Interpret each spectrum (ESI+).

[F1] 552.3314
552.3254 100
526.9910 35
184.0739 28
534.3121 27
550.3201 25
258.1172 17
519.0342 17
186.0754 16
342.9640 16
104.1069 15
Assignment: Ion formula C26H51NO9P+; adduct and structure open. A better scan would help confirm this. Much of the strong signal is not assigned to this ion. Retention 6.4 min.

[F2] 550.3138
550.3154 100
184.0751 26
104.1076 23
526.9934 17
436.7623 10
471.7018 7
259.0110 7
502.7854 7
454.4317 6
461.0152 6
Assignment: Ion formula probably C26H49NO9P+. Retention 6.7 min.

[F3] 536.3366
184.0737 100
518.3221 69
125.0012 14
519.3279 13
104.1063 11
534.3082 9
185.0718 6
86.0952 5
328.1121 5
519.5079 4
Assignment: C26H51NO8P+; most likely C26H50NO8P as [M+H]+. No structure assigned. Class: Glycerophospholipids. Retention 6.9 min.
Peak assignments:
- 518.3221 C26H49NO7P+ (H2O lost)
- 328.1121 C11H23NO8P+
- 104.1063 C5H14NO+
- 86.0952 C5H12N+

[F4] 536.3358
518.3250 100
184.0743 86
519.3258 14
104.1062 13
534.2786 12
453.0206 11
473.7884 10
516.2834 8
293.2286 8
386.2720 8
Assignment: Likely the lipid PC 18:1 (C26H50NO8P, [M+H]+). A better scan would help confirm this. Retention 6.9 min.
Peak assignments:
- 518.3250 C26H49NO7P+ (H2O lost)
- 184.0743 C12H10NO+
- 104.1062 C5H14NO+

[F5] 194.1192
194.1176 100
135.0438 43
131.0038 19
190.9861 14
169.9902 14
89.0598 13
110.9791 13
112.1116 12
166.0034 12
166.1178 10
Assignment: Unknown. Retention 6.9 min.

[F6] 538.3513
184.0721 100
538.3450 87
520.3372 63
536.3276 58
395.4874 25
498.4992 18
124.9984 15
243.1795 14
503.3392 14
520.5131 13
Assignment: A weak lead: LPC 18:1;O, C26H52NO8P, [M+H]+. Retention 7.2 min.

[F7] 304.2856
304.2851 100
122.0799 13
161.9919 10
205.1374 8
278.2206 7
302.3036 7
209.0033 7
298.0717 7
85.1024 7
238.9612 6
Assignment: Ion formula probably C17H38NO3+. A better scan would help confirm this. Retention 7.2 min.

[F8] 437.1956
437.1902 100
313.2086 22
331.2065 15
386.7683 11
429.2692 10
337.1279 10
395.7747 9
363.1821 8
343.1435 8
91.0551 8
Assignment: No confident match or formula. Retention 7.3 min.

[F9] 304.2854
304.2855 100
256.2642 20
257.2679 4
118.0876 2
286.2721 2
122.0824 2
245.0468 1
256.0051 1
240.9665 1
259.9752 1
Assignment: Ion formula probably C17H38NO3+. A better scan would help confirm this. Retention 7.3 min.
Peak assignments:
- 304.2855 C17H38NO3+ (precursor)
- 286.2721 C17H36NO2+ (H2O lost)
- 256.2642 C16H34NO+ (CH4O2 lost)

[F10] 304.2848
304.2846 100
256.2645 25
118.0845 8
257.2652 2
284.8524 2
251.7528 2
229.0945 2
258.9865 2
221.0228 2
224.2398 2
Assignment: Ion formula probably C17H38NO3+. Retention 7.4 min.
Peak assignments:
- 304.2846 C17H38NO3+ (precursor)
- 256.2645 C16H34NO+ (CH4O2 lost)

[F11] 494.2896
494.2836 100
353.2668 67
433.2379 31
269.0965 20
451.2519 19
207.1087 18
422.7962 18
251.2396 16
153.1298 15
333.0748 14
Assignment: Formula candidates: C30H40NO5+ 0.10. Retention 7.4 min.

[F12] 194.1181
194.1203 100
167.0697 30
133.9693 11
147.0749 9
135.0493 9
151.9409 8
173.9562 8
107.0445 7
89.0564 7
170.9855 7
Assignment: Unknown. Retention 7.5 min.

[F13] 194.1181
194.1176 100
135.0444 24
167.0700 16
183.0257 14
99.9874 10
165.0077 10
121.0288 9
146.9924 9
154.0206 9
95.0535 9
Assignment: Ion formula probably C11H16NO2+. A better scan would help confirm this. Retention 7.5 min.

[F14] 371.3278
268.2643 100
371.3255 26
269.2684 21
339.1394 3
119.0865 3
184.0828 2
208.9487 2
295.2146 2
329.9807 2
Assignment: Ion formula probably C21H43N2O3+. A better scan would help confirm this. Retention 7.6 min.
Peak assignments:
- 268.2643 C17H34NO+

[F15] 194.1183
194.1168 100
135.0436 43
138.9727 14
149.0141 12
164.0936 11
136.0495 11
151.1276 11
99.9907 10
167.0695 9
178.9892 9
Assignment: Ion formula probably C11H16NO2+. A better scan would help confirm this. Retention 7.6 min.

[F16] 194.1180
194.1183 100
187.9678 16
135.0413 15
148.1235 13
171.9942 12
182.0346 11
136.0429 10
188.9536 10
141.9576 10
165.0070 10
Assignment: Ion formula probably C11H16NO2+. A better scan would help confirm this. Retention 7.6 min.

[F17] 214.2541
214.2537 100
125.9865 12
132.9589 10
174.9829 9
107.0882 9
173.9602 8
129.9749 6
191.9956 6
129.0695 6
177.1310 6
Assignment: Ion formula probably C14H32N+. A better scan would help confirm this. Retention 7.8 min.

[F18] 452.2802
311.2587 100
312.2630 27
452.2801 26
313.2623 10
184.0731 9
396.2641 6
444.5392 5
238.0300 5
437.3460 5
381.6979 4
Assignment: Ion formula C21H43NO7P+; adduct and structure open. Class: Glycerophospholipids. A better scan would help confirm this. Retention 7.8 min.
Peak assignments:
- 452.2801 C21H43NO7P+ (precursor)
- 311.2587 C19H35O3+
- 184.0731 C5H15NO4P+

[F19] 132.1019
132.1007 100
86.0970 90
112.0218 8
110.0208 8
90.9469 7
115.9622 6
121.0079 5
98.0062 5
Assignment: C6H14NO2+; most likely C6H13NO2 as [M+H]+. No structure assigned. Class: Carboxylic acids and derivatives. A better scan would help confirm this. Retention 7.9 min.
Peak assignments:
- 132.1007 C6H14NO2+ (precursor)
- 86.0970 C5H12N+ (CH2O2 lost)
Candidates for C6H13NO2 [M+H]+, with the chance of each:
- Leucine, CC(C)CC(N)C(=O)O 0.45
- Isoleucine, CCC(C)C(N)C(=O)O 0.09
- other 0.46

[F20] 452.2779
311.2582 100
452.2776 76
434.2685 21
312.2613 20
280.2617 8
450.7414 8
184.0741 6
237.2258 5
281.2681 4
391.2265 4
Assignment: Ion formula C21H43NO7P+; adduct and structure open. Class: Glycerophospholipids. A better scan would help confirm this. Retention 7.9 min.
Peak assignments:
- 452.2776 C21H43NO7P+ (precursor)
- 311.2582 C19H35O3+
- 280.2617 C18H34NO+
- 184.0741 C12H10NO+

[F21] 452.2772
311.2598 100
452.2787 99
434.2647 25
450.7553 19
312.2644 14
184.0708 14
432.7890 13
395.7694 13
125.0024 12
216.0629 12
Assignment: Ion formula C21H43NO7P+; adduct and structure open. Retention 7.9 min.

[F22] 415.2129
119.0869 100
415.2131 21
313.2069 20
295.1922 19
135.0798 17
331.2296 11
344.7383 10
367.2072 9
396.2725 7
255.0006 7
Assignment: Ion formula probably C24H31O6+. A better scan would help confirm this. Retention 8.0 min.

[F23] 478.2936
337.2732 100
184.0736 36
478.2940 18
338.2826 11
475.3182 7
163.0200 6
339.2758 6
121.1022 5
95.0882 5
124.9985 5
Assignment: Ion formula probably C23H45NO7P+. Class: Glycerophospholipids. Retention 8.1 min.
Peak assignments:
- 478.2940 C23H45NO7P+ (precursor)
- 338.2826 C17H41NO3P+
- 337.2732 C21H37O3+
- 124.9985 C2H6O4P+

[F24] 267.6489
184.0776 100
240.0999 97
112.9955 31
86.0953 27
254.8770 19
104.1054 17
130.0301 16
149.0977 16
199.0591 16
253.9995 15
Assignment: No annotation. Retention 8.3 min.

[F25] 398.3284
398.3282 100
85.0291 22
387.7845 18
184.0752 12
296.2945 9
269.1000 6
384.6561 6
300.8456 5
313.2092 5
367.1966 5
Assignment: Not annotated. Retention 8.4 min.

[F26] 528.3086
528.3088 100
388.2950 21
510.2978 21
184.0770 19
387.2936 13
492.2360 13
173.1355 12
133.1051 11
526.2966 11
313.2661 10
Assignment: Ion formula probably C27H47NO7P+. Retention 8.4 min.

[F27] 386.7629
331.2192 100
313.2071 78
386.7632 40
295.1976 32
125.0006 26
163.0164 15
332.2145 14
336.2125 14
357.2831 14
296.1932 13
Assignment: No annotation. Retention 8.5 min.

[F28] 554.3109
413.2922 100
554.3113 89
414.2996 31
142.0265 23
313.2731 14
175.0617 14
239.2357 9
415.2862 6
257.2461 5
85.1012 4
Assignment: Ion formula C25H49NO10P+; adduct and structure open. Retention 8.6 min.

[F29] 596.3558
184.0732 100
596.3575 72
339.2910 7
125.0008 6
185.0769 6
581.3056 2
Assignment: Likely the lipid PC 20:1;O2 (C28H54NO10P, [M+H]+). Retention 8.7 min.
Peak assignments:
- 596.3575 C28H55NO10P+ (precursor)
- 184.0732 C5H15NO4P+

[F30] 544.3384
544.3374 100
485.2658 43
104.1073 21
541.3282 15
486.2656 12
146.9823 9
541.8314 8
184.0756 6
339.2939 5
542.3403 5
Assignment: Ion formula C26H52NNaO7P+; adduct and structure open. A better scan would help confirm this. Retention 8.7 min.

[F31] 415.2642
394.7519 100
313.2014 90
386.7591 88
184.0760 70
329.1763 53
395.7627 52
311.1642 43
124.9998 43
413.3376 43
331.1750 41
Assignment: No confident match or formula. Retention 8.9 min.

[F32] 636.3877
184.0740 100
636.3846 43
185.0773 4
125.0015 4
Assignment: Ion formula probably C31H59NO10P+. Retention 8.9 min.

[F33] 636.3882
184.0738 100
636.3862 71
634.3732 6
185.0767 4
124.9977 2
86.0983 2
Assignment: Ion formula probably C31H59NO10P+. Retention 8.9 min.

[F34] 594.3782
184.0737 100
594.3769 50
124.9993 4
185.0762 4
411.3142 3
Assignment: A weak lead: PC 21:1;O, C29H56NO9P, [M+H]+. Retention 8.9 min.
Peak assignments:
- 594.3769 C29H57NO9P+ (precursor)
- 124.9993 C2H6O4P+

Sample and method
Organism: Mus musculus
Mass spectrometer: maXis
Health: autism spectrum disorder model
Dataset: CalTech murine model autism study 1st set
